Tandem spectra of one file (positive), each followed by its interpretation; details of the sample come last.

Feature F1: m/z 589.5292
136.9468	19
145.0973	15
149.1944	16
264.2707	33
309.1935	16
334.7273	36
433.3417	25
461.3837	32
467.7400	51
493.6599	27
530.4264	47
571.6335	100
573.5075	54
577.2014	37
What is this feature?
Tentative composition C37H69N2O3+. Another ion of the same compound would help confirm this. Retention time: 60.7 min.

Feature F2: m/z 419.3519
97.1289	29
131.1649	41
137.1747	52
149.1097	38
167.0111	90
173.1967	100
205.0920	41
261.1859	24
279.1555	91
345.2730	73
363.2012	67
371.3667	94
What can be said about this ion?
Tentative composition C27H47O3+. Retention time: 60.7 min.

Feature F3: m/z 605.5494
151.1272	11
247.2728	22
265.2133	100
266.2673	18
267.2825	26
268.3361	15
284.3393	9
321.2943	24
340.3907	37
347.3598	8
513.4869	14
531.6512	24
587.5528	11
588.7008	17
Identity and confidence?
Ion formula C39H73O4+; adduct and structure open. This scan alone may not settle the call. Retention time: 60.8 min.

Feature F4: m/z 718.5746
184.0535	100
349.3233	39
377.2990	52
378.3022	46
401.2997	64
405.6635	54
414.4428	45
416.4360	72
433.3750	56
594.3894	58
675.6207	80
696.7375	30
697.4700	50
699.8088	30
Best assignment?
Tentative composition C40H81NO7P+. This scan alone may not settle the call. Retention time: 60.8 min.

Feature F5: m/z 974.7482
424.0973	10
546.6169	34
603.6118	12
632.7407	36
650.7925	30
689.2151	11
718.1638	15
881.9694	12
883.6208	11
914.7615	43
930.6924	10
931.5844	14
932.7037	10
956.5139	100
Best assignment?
Ion formula C54H104NO13+; adduct and structure open. This scan alone may not settle the call. Retention time: 60.9 min.

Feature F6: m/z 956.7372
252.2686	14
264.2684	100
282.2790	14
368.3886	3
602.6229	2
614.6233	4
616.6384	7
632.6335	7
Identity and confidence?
Tentatively the lipid Hex2Cer 42:1;O2 (C54H103NO13, [M+H-H2O]+). (p = 0.67). Retention time: 61.0 min.
Annotated peaks: 632.6335 = C42H82NO2+; 616.6384 = C42H82NO+; 614.6233 = C42H80NO+; 282.2790 = C18H36NO+; 264.2684 = C18H34N+; 252.2686 = C17H34N+

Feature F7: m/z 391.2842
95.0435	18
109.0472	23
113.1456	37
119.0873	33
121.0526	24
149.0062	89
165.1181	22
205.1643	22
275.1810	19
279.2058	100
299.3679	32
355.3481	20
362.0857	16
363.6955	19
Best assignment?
Tentative composition C24H39O4+. Some main peaks are unassigned, so the spectrum may be mixed. Retention time: 61.0 min.

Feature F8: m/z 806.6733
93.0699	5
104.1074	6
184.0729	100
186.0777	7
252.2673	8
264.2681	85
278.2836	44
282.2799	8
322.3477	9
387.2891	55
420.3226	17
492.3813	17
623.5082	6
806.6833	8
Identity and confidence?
Fragments with one fitting formula: 104.1074 C5H14NO+, 93.0699 C7H9+. Retention time: 61.1 min.

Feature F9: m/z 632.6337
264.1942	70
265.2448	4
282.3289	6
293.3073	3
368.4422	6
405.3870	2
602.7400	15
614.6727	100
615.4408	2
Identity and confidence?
Ion formula C42H82NO2+; adduct and structure open. This scan alone may not settle the call. Retention time: 61.1 min.

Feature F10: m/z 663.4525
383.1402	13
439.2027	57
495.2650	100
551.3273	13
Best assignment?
Likely Tris(2,4-di-tert-butylphenyl)phosphate, CC(C)(C)c1ccc(OP(=O)(Oc2ccc(C(C)(C)C)cc2C(C)(C)C)Oc2ccc(C(C)(C)C)cc2C(C)(C)C)c(C(C)(C)C)c1 or a close isomer (C42H63O4P, [M+H]+). Likely class: Organic phosphoric acids and derivatives. (p = 0.83). Retention time: 61.2 min.
Possible structures for C42H63O4P [M+H]+ (probability): 0.43 Tris(2,4-di-tert-butylphenyl)phosphate, CC(C)(C)c1ccc(OP(=O)(Oc2ccc(C(C)(C)C)cc2C(C)(C)C)Oc2ccc(C(C)(C)C)cc2C(C)(C)C)c(C(C)(C)C)c1; 0.03 tris(3,5-ditert-butylphenyl) phosphate, CC(C)(C)c1cc(OP(=O)(Oc2cc(C(C)(C)C)cc(C(C)(C)C)c2)Oc2cc(C(C)(C)C)cc(C(C)(C)C)c2)cc(C(C)(C)C)c1; 0.54 none of these
Annotated peaks: 551.3273 = C34H48O4P+; 495.2650 = C30H40O4P+; 439.2027 = C26H32O4P+; 383.1402 = C22H24O4P+

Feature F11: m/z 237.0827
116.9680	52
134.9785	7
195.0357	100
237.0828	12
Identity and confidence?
Likely calcium adduct ion: CaC8H21O3S+. (p = 0.93). Retention time: 61.4 min.

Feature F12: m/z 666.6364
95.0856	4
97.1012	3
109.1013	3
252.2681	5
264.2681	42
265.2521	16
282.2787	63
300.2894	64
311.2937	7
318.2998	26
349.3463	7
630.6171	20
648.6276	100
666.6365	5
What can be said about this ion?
Tentatively the lipid Cer 42:1;O3 (C42H83NO4, [M+H]+). (p = 0.58). Retention time: 61.4 min.
Annotated peaks: 666.6365 = C42H84NO4+ precursor; 648.6276 = C42H82NO3+ (H2O lost); 630.6171 = C42H80NO2+ (2 H2O lost); 349.3463 = C24H45O+; 318.2998 = C18H40NO3+; 311.2937 = C20H39O2+; 300.2894 = C18H38NO2+; 282.2787 = C18H36NO+; 265.2521 = C18H33O+; 264.2681 = C18H34N+; 252.2681 = C17H34N+; 95.0856 = C7H11+

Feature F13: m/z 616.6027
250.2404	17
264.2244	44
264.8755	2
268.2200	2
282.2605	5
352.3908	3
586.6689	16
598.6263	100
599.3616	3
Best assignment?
Ion formula C41H78NO2+; adduct and structure open. This scan alone may not settle the call. Some main peaks are unassigned, so the spectrum may be mixed. Retention time: 61.5 min.

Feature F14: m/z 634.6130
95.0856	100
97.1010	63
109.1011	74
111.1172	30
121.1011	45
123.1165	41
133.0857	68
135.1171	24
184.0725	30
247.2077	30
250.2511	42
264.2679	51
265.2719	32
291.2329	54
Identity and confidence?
Tentative composition C41H80NO3+. (p = 0.79). Retention time: 61.5 min.
Annotated peaks: 291.2329 = C19H31O2+; 264.2679 = C18H34N+; 135.1171 = C10H15+; 123.1165 = C9H15+; 121.1011 = C9H13+; 111.1172 = C8H15+; 109.1011 = C8H13+; 97.1010 = C7H13+; 95.0856 = C7H11+

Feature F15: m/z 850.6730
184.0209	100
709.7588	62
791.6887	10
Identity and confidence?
Tentative composition C50H93NO7P+. This scan alone may not settle the call. Retention time: 61.6 min.

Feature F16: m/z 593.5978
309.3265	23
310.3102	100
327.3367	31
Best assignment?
Tentatively CCCCCCCCCCCCCCCCCC(=O)NCCNC(=O)CCCCCCCCCCCCCCCCC or a related isomer (C38H76N2O2, [M+H]+). Likely class: Fatty Acyls. (p = 0.52). Retention time: 61.6 min.
Possible structures for C38H76N2O2 [M+H]+ (probability): 0.48 CCCCCCCCCCCCCCCCCC(=O)NCCNC(=O)CCCCCCCCCCCCCCCCC; 0.52 none of these
Annotated peaks: 327.3367 = C20H43N2O+; 310.3102 = C20H40NO+; 309.3265 = C20H41N2+

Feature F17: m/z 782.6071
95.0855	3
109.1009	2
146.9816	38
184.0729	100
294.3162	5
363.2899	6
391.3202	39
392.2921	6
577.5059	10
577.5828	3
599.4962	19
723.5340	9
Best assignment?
Tentative composition C45H85NO7P+. (p = 0.77). Retention time: 61.6 min.
Annotated peaks: 723.5340 = C42H76O7P+ (C3H9N lost); 392.2921 = C20H43NO4P+; 391.3202 = C25H43O3+; 363.2899 = C23H39O3+; 294.3162 = C20H40N+; 184.0729 = C5H15NO4P+

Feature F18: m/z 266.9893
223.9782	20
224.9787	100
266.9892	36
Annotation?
Likely inorganic or metal-containing ion. (p = 0.80). Retention time: 61.7 min.

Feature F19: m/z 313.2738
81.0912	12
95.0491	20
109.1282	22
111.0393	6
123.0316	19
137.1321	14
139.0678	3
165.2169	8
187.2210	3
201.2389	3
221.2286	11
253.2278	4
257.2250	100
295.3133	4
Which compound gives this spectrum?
Fragments with one fitting formula: 137.1321 C10H17+, 95.0491 C6H7O+. Candidate ion formulas, none certain: C19H37O3+ (34% of fragment height). Retention time: 61.8 min.

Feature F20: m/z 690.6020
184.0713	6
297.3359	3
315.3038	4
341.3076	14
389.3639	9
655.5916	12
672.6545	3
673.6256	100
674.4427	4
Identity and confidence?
Likely inorganic or metal-containing ion. (p = 0.80). Retention time: 62.0 min.

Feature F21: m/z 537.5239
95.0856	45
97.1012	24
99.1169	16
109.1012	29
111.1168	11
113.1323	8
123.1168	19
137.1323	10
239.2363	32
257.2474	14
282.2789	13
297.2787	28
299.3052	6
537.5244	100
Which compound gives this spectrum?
Candidate ion formulas, none certain: C35H69O3+ (83% of fragment height). The first would be C35H68O3 as [M+H]+. If C35H69O3+: peaks explained: 297.2787 C19H37O2+, 257.2474 C16H33O2+, 239.2363 C16H31O+, 137.1323 C10H17+, 123.1168 C9H15+, 113.1323 C8H17+, 111.1168 C8H15+, 109.1012 C8H13+, 99.1169 C7H15+, 97.1012 C7H13+, 95.0856 C7H11+. Retention time: 62.0 min.

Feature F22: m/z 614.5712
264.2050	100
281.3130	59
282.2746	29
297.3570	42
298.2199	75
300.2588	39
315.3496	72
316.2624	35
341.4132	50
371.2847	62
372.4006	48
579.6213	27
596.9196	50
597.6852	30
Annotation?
Tentative composition C37H76NO5+. This scan alone may not settle the call. Some main peaks are unassigned, so the spectrum may be mixed. Retention time: 62.0 min.

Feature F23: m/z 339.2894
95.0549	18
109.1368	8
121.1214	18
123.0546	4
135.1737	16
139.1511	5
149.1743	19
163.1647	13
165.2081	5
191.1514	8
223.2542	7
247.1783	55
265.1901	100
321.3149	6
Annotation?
Ion formula C21H39O3+; adduct and structure open. This scan alone may not settle the call. Some main peaks are unassigned, so the spectrum may be mixed. Retention time: 62.1 min.

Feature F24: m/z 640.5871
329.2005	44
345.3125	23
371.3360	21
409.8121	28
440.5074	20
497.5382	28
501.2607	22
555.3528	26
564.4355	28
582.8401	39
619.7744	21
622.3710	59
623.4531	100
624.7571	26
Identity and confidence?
Tentative composition C39H78NO5+. Retention time: 62.1 min.

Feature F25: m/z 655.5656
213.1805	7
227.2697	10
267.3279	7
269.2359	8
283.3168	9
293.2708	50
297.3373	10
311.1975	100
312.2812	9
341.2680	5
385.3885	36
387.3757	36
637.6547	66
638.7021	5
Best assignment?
Ion formula C43H75O4+; adduct and structure open. This scan alone may not settle the call. Retention time: 62.1 min.

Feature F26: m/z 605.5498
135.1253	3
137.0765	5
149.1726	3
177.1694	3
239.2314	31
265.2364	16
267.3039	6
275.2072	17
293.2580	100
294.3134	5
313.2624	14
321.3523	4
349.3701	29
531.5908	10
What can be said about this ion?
Ion formula C39H73O4+; adduct and structure open. This scan alone may not settle the call. Retention time: 62.2 min.

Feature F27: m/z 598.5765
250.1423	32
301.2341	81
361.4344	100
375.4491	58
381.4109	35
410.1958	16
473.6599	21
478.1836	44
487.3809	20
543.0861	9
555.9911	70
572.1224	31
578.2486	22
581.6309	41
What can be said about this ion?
Tentative composition C37H76NO4+. Retention time: 62.2 min.

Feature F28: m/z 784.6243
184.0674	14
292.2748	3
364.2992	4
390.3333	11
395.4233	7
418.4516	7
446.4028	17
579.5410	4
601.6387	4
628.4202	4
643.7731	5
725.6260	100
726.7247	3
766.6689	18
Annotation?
Tentative composition C45H87NO7P+. This scan alone may not settle the call. Retention time: 62.2 min.

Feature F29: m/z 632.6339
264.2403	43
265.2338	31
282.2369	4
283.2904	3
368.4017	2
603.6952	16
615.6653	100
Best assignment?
Ion formula C42H82NO2+; adduct and structure open. This scan alone may not settle the call. Some main peaks are unassigned, so the spectrum may be mixed. Retention time: 62.4 min.

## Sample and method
Organism: Homo sapiens
Acquired on: LTQ Orbitrap Velos
Treatment: mock infection
Material: cultured lung cells, lipid extract
Method: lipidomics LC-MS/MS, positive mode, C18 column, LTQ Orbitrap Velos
Time: 7 h
Strain: Calu-3
Extract: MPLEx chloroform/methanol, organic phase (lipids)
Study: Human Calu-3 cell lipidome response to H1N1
